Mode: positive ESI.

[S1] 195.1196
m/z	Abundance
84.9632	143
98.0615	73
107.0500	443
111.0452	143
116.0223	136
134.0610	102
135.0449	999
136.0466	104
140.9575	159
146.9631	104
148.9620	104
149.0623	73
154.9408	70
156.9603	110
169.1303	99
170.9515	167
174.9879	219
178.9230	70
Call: Tentative composition C11H16NO2+. What was isolated is the M+1 isotope of that ion. (p = 0.61). Observed at 1.4 min.

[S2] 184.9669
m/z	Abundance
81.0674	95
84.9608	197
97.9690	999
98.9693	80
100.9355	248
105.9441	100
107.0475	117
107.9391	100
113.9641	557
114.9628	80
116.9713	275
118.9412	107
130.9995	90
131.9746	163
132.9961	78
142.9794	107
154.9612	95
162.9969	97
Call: Likely inorganic or metal-containing ion. (p = 0.65). Observed at 1.5 min.

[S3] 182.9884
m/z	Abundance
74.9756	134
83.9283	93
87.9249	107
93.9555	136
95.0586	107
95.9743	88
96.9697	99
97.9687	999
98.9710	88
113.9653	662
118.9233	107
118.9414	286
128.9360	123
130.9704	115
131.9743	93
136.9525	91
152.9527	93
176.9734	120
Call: Likely inorganic or metal-containing ion. (p = 0.80). Observed at 1.9 min.

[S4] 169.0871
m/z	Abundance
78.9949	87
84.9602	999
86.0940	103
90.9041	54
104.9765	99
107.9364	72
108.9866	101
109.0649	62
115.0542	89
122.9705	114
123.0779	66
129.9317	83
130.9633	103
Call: Tentative composition C9H13O3+. The call may need more than this one scan. Some main peaks are unassigned, so the spectrum may be mixed. Observed at 2.1 min.

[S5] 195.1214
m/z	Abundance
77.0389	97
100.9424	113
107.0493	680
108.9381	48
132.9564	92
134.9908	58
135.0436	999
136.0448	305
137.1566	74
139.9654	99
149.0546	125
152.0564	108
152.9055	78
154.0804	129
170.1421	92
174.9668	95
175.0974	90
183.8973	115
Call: Composition C11H16NO2+; not identified further. What was isolated is the M+1 isotope of that ion. (p = 0.92). Observed at 2.1 min.

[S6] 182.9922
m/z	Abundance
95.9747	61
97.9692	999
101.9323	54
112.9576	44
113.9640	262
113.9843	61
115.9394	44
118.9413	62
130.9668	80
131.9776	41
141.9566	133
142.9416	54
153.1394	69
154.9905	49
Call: Likely inorganic or metal-containing ion. (p = 0.65). Observed at 2.2 min.

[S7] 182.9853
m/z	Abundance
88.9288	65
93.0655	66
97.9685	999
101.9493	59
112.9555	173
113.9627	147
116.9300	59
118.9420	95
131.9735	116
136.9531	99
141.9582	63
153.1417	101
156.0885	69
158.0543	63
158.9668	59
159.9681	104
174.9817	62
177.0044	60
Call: Likely inorganic or metal-containing ion. (p = 0.65). Observed at 2.2 min.

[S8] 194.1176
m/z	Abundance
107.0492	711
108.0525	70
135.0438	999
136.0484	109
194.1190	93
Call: Composition C11H16NO2+; not identified further. This scan alone may not settle the call. (p = 0.97). Observed at 2.2 min.
Fragment ions: m/z 194.1190 precursor; m/z 135.0438 C8H7O2+; m/z 107.0492 C7H7O+

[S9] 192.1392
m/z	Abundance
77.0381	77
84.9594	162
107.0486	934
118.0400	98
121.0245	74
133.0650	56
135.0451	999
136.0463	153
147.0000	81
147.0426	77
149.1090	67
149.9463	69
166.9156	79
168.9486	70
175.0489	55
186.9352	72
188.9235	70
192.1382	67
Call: Tentative composition C12H18NO+. This scan alone may not settle the call. Some main peaks are unassigned, so the spectrum may be mixed. Observed at 2.3 min.

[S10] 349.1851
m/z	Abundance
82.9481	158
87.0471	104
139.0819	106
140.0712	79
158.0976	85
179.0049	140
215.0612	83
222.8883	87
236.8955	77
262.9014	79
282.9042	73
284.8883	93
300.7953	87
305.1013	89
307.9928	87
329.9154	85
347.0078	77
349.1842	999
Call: Tentative composition C18H23F2N4O+. This scan alone may not settle the call. Observed at 2.4 min.

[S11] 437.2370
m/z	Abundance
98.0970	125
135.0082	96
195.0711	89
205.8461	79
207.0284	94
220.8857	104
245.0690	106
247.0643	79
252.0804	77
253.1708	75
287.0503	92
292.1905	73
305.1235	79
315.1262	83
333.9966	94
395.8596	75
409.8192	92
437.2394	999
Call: Composition C19H34N4NaO6+; not identified further. This ion alone may not settle the call. Observed at 2.5 min.

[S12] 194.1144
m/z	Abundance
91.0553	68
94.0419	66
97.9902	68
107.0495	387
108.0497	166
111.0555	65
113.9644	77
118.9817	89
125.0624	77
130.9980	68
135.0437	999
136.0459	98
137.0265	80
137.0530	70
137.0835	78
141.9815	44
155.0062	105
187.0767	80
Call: No confident formula. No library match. Observed at 2.7 min.

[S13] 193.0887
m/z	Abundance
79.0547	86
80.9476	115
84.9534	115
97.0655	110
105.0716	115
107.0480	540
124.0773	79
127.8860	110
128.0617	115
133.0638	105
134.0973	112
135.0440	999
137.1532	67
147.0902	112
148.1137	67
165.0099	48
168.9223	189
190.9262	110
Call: No confident formula. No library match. Observed at 2.8 min.

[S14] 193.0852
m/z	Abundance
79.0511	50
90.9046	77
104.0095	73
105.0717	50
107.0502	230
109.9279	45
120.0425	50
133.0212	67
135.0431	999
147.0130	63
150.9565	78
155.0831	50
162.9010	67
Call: Composition C11H13O3+; not identified further. This scan alone may not settle the call. (p = 0.98). Observed at 2.9 min.
Fragment ions: m/z 135.0431 C8H7O2+
Chance of each structure for C11H12O3 [M+H]+: 0.18 Piperonyl acetone, CC(=O)CCc1ccc2c(c1)OCO2; 0.82 other

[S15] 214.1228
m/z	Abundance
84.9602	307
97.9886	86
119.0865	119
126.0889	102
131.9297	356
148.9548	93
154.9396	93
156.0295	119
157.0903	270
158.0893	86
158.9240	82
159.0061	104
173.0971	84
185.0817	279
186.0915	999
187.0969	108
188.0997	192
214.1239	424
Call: Tentative composition C14H16NO+. Observed at 2.9 min.

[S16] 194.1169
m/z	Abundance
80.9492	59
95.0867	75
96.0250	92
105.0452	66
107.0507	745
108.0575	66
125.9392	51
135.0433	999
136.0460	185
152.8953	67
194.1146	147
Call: Tentative composition C11H16NO2+. This scan alone may not settle the call. (p = 0.89). Observed at 3.0 min.
Fragment ions: m/z 135.0433 C8H7O2+

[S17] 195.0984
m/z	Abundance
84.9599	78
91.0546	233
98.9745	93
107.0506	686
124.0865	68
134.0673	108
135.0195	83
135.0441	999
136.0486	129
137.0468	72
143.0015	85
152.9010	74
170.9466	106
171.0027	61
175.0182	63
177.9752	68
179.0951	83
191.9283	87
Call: Small ions: 124.0865 C6H10N3+. No confident formula. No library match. Observed at 3.1 min.

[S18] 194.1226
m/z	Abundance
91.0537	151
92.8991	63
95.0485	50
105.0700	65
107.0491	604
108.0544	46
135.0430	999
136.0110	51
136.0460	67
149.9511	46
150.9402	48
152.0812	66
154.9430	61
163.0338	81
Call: No confident formula. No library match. Observed at 3.6 min.

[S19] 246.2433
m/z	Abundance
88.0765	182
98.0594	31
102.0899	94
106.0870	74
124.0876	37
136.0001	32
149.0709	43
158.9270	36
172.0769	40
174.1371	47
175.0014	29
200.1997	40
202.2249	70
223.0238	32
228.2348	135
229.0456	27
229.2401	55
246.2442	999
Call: Tentative composition C14H32NO2+. Observed at 3.6 min.

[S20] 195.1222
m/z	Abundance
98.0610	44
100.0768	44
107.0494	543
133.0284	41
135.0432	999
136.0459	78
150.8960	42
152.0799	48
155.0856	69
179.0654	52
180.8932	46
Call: Tentative composition C11H16NO2+. What was isolated is the M+1 isotope of that ion. (p = 0.83). Observed at 3.7 min.

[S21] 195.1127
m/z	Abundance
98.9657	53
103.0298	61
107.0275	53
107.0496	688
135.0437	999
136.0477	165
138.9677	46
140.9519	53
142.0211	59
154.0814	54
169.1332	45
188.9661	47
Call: Composition C10H15N2O2+; not identified further. This scan alone may not settle the call. (p = 0.97). Observed at 3.7 min.
Fragment ions: m/z 135.0437 C8H7O2+; m/z 107.0496 C7H7O+
Chance of each structure for C10H14N2O2 [M+H]+: 0.09 4-[(2-aminoethylamino)methyl]benzoic acid, NCCNCc1ccc(C(=O)O)cc1; 0.04 2-aminoethyl 4-(aminomethyl)benzoate, NCCOC(=O)c1ccc(CN)cc1; 0.87 other

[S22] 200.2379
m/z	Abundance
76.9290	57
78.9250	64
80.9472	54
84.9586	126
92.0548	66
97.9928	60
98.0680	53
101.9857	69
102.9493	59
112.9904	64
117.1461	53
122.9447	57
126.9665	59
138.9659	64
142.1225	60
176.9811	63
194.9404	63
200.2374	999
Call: Composition C13H30N+; not identified further. This scan alone may not settle the call. Observed at 3.8 min.

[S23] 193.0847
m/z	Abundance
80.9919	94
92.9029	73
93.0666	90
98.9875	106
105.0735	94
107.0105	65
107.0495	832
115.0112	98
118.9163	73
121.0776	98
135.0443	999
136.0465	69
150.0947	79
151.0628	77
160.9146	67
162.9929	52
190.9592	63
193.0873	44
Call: Tentative composition C11H13O3+. This scan alone may not settle the call. (p = 0.82). Observed at 4.1 min.
Fragment ions: m/z 193.0873 precursor; m/z 135.0443 C8H7O2+; m/z 107.0495 C7H7O+
Chance of each structure for C11H12O3 [M+H]+: 0.20 Piperonyl acetone, CC(=O)CCc1ccc2c(c1)OCO2; 0.80 other

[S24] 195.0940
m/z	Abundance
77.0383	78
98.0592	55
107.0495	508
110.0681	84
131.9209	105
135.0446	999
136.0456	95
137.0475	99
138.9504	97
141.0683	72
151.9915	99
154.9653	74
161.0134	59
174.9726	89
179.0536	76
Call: Small ions: 77.0383 C6H5+. No confident formula. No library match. Observed at 4.2 min.

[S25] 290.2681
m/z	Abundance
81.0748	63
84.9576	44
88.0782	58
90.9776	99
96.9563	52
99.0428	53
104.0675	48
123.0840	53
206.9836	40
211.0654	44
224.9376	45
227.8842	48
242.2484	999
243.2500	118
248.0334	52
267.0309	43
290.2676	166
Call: Composition C16H36NO3+; not identified further. This scan alone may not settle the call. (p = 0.96). Observed at 4.5 min.
Fragment ions: m/z 290.2676 precursor; m/z 242.2484 C15H32NO+

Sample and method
Instrument: maXis
Method: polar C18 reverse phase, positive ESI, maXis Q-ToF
Run type: blank
Project: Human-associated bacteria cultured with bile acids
